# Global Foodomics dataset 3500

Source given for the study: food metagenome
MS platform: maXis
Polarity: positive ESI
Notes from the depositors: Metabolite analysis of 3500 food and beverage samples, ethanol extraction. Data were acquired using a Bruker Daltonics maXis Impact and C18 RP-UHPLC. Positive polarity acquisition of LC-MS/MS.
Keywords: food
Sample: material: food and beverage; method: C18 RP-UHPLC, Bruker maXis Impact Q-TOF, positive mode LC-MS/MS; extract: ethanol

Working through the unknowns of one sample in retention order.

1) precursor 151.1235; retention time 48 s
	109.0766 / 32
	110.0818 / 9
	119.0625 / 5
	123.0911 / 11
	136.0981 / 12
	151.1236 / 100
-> The ion is C9H15N2+. A better scan would help confirm this.

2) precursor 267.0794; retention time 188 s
	128.0506 / 3
	135.0270 / 3
	149.0052 / 6
	156.0468 / 4
	157.0523 / 8
	162.0388 / 5 = C9H8NS+
	163.0279 / 3
	167.0216 / 2
	175.0077 / 5
	178.0319 / 9
	190.0335 / 100 = C10H8NOS+
	191.0355 / 13
	192.0300 / 5
	208.0438 / 10 = C10H10NO2S+
	209.0439 / 3
	225.0693 / 2
	267.0800 / 2 = C12H15N2O3S+ precursor
-> Best ion formula, uncertain: C12H15N2O3S+. Confidence 0.83.

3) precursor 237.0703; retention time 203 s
	120.0811 / 4 = C8H10N+
	145.0549 / 2
	150.0368 / 8
	160.0229 / 3
	165.0262 / 12
	166.0342 / 7
	178.0324 / 100 = C9H8NOS+
	179.0356 / 11
	180.0292 / 3
	195.0575 / 8
-> Ion C11H13N2O2S+, likely [M+H]+ of C11H12N2O2S; structure open. Confidence 0.86.
Chance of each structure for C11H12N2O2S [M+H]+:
  N-[2-(6-oxo-7H-1,3-benzothiazol-2-yl)ethyl]acetamide, CC(=O)NCCc1nc2c(s1)CC(=O)C=C2, p=0.28
  CC(=O)NCCc1ccc2[nH]c(=O)sc2c1 (in silico), p=0.04
  N-[2-(2-imino-1,3-benzoxathiol-5-yl)ethyl]acetamide, CC(=O)NCCc1ccc2oc(=N)sc2c1, p=0.04
  something else, p=0.64

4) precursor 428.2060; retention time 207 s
	86.0969 / 6 = C5H12N+
	104.1082 / 16 = C5H14NO+
	124.9989 / 7
	125.0970 / 3
	184.0738 / 100 = C5H15NO4P+
	185.0735 / 3
	227.1274 / 2
	245.1378 / 7
	258.1128 / 4
	410.1946 / 5 = C17H33NO8P+
	428.2028 / 20 = C17H35NO9P+ precursor
-> Probably LPC 9:1;O2, C17H34NO9P, as [M+H]+. Confidence 0.76.

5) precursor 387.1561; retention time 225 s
	122.0601 / 8 = C7H8NO+
	123.0447 / 27 = C7H7O2+
	135.0447 / 21 = C8H7O2+
	137.0234 / 6 = C7H5O3+
	137.0602 / 13 = C8H9O2+
	147.0447 / 14 = C9H7O2+
	150.0555 / 97 = C8H8NO2+
	151.0630 / 100 = C8H9NO2+•
	152.0708 / 94 = C8H10NO2+
	153.0738 / 8
	192.0665 / 18 = C10H10NO3+
	193.0742 / 47 = C10H11NO3+•
	194.0808 / 21
	196.0968 / 5 = C10H14NO3+
	206.0820 / 24 = C11H12NO3+
	223.0769 / 5 = C15H11O2+
	241.0868 / 8 = C15H13O3+
	269.0817 / 97 = C16H13O4+
	270.0851 / 15
	286.1084 / 13 = C16H16NO4+
	328.1185 / 56 = C18H18NO5+
	329.1225 / 8
-> [M+H]+ of C20H22N2O6; a weak lead is N-Acetyldopamine dimer-3, CC(=O)NCCc1ccc2c(c1)OC(NC(C)=O)C(c1ccc(O)c(O)c1)O2 or something close to it. Confidence 0.52.
Chance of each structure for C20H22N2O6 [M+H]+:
  N-Acetyldopamine dimer-3, CC(=O)NCCc1ccc2c(c1)OC(NC(C)=O)C(c1ccc(O)c(O)c1)O2, p=0.38
  N-Acetyldopamine dimer-1, CC(=O)NCCc1ccc2c(c1)OC(c1ccc(O)c(O)c1)C(NC(C)=O)O2, p=0.35
  something else, p=0.27

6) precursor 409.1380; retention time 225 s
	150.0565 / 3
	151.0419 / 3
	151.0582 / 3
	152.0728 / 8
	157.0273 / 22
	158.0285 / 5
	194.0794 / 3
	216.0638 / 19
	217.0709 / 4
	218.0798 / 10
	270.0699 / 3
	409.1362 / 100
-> Candidate ion formulas, none certain: C20H20F3N2O4+ (score 0.50, explains 100%). Top candidate: [M+H]+ of C20H19F3N2O4. Under C20H20F3N2O4+: main product ions: 157.0273 C8H4F3+, 152.0728 C5H11FNO3+, 151.0582 C6H9F2O2+, 151.0419 C5H8FO4+.

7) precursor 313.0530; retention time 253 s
	90.0342 / 7 = C6H4N+
	95.0606 / 6 = C5H7N2+
	102.0113 / 7 = C4H5ClN+
	122.0717 / 10 = C6H8N3+
	123.0794 / 14 = C6H9N3+•
	124.0873 / 98 = C6H10N3+
	125.0718 / 4 = C6H9N2O+
	125.0915 / 7
	126.0107 / 16 = C6H5ClN+
	127.0193 / 10
	128.0066 / 5
	142.0052 / 100 = C6H5ClNO+
	143.0098 / 7
	144.0034 / 27
	186.0331 / 22
	189.9733 / 30 = C6H5ClNO2S+
	191.9706 / 8
	204.0440 / 82
	205.0468 / 8
	211.0982 / 32 = C12H11N4+
	212.1041 / 5
	313.0526 / 19 = C12H14ClN4O2S+ precursor
-> Tentatively Cc1cc(C)nc(NS(=O)(=O)c2ccc(N)c(Cl)c2)n1 (C12H13ClN4O2S, [M+H]+). Confidence 0.65.
Chance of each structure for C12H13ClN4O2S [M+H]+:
  Cc1cc(C)nc(NS(=O)(=O)c2ccc(N)c(Cl)c2)n1, p=0.65
  Cc1cc(C)nc(NS(=O)(=O)c2ccc(N)cc2Cl)n1, p=0.05
  something else, p=0.30

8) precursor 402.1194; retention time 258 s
	123.0450 / 27 = C7H7O2+
	124.0484 / 4
	132.0433 / 3
	133.0289 / 13 = C8H5O2+
	150.0541 / 20
	151.0395 / 31 = C8H7O3+
	151.0633 / 100 = C8H9NO2+•
	152.0488 / 8
	152.0711 / 13 = C8H10NO2+
	164.0714 / 8 = C9H10NO2+
	169.0499 / 13 = C8H9O4+
	179.0333 / 24
	192.0663 / 45 = C10H10NO3+
	193.0745 / 40 = C10H11NO3+•
	194.0801 / 7
	221.0452 / 19 = C11H9O5+
	250.0719 / 18 = C12H12NO5+
	251.0728 / 4
	255.0669 / 10 = C15H11O4+
	292.0828 / 6 = C14H14NO6+
	301.0783 / 5
	343.0856 / 3
-> Best ion formula, uncertain: C20H20NO8+. Confidence 0.61.
Chance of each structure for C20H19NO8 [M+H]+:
  CC(=O)NC1Oc2ccc(C(=O)COC(C)=O)cc2OC1c1ccc(O)c(O)c1, p=0.08
  CC(=O)NC1Oc2cc(C(=O)COC(C)=O)ccc2OC1c1ccc(O)c(O)c1, p=0.05
  something else, p=0.87
